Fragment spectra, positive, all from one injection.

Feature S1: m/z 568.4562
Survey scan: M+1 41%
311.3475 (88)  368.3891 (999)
Tentative formulas, best first: C33H62NO6+, score 0.59. It comes off at 88.1 min. Collision energy 35.

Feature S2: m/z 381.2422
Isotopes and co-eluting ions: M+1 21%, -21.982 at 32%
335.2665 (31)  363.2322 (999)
Precursor loses H2O to 363.2322. It comes off at 84.3 min. Collision energy 35.

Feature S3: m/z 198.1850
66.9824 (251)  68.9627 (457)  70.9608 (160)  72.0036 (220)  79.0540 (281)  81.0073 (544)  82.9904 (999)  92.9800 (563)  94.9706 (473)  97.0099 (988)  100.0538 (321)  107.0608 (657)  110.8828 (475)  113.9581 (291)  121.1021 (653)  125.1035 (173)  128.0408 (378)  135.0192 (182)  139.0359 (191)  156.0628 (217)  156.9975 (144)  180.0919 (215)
Best ion formula, uncertain: C12H24NO+. Some main peaks are unassigned, so the spectrum may be mixed. It comes off at 87.0 min. Collision energy 35.

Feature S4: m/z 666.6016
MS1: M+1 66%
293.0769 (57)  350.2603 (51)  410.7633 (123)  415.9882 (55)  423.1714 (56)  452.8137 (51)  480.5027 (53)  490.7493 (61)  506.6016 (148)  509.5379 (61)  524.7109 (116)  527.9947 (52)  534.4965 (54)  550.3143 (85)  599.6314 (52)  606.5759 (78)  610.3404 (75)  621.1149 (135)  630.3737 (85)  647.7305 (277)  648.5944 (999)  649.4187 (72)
Tentatively the lipid Cer 41:2;O4 (C41H79NO5, [M+H]+). Confidence 0.57. It comes off at 87.9 min. Collision energy 35.
Peaks:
- 648.5944: C41H78NO4+ (loss of H2O)

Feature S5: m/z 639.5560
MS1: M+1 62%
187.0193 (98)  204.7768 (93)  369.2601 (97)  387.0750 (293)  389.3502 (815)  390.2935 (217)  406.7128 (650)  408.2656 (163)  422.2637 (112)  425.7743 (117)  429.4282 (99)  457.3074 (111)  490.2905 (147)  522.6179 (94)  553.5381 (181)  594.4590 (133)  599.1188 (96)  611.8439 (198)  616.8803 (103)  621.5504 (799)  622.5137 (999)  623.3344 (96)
Best ion formula, uncertain: C39H75O6+. Some main peaks are unassigned, so the spectrum may be mixed. It comes off at 86.8 min. Collision energy 35.

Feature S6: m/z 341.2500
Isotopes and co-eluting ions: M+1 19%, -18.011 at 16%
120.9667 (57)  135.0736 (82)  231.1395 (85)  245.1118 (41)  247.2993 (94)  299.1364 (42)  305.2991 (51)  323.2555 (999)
Best ion formula, uncertain: C20H37O2S+. This scan alone may not settle the call. Some main peaks are unassigned, so the spectrum may be mixed. It comes off at 85.8 min. Collision energy 35.

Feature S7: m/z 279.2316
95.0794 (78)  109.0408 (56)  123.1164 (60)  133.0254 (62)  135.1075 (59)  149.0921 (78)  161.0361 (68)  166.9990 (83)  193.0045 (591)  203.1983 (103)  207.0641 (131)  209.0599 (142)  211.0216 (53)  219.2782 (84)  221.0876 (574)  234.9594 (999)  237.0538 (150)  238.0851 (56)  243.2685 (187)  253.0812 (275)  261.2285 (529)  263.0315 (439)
Low-mass fragments fit 123.1164 C9H15+. The spectrum may be mixed. It comes off at 89.1 min. Collision energy 35.

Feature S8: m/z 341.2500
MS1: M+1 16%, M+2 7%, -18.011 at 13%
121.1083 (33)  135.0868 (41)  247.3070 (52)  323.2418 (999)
Tentative formulas, best first: C20H37O2S+, score 0.12. It comes off at 83.7 min. Collision energy 35.

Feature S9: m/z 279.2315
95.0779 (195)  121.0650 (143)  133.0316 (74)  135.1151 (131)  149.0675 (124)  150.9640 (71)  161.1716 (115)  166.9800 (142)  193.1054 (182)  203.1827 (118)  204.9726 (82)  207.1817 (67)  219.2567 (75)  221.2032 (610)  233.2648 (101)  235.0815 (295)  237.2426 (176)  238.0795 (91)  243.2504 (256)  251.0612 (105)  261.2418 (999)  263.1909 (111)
Low-mass fragments fit 121.0650 C8H9O+. It comes off at 91.5 min. Collision energy 35.

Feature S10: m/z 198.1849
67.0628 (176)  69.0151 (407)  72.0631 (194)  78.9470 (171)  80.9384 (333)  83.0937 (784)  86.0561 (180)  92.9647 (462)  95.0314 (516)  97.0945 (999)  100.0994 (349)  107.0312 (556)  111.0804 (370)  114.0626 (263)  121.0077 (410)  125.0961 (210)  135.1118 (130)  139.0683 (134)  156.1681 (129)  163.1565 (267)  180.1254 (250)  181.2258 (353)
Best ion formula, uncertain: C12H24NO+. Some main peaks are unassigned, so the spectrum may be mixed. It comes off at 93.0 min. Collision energy 35.

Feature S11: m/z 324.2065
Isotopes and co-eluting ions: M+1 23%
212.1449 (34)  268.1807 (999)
Best ion formula, uncertain: C20H26N3O+. Confidence 0.89. It comes off at 86.3 min. Collision energy 35.
Peaks:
- 268.1807: C17H22N3+ (loss of C3H4O)

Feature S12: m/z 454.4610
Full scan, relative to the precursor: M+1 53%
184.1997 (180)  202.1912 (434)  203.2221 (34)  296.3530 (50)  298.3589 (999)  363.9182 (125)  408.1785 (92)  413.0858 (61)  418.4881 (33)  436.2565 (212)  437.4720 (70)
Best ion formula, uncertain: C29H60NO2+. This scan alone may not settle the call. It comes off at 86.4 min. Collision energy 35.

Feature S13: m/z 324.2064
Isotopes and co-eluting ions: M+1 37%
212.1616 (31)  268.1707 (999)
Best ion formula, uncertain: C20H26N3O+. This scan alone may not settle the call. Confidence 0.82. It comes off at 92.8 min. Collision energy 35.
Peaks:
- 268.1707: C18H22NO+ (loss of C2H4N2)

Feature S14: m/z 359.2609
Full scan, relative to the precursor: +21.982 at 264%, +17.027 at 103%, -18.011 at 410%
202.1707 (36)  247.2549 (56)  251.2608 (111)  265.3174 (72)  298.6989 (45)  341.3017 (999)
Best ion formula, uncertain: C20H39O3S+. Another ion of the same compound would help confirm this. Some main peaks are unassigned, so the spectrum may be mixed. It comes off at 85.7 min. Collision energy 35.

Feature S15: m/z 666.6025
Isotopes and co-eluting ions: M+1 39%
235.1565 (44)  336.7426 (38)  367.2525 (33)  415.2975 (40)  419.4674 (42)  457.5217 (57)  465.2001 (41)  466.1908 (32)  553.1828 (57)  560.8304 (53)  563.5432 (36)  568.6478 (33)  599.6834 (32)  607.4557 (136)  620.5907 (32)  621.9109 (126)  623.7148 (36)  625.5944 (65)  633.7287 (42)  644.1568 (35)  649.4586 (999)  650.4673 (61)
Best ion formula, uncertain: C41H80NO5+. This scan alone may not settle the call. Some main peaks are unassigned, so the spectrum may be mixed. It comes off at 93.2 min. Collision energy 35.

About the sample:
MS platform: LTQ-FT (Thermo Fisher Scientific)
Sample metadata: a blank or control run
Dataset: LC-MS analysis of parsley
Repository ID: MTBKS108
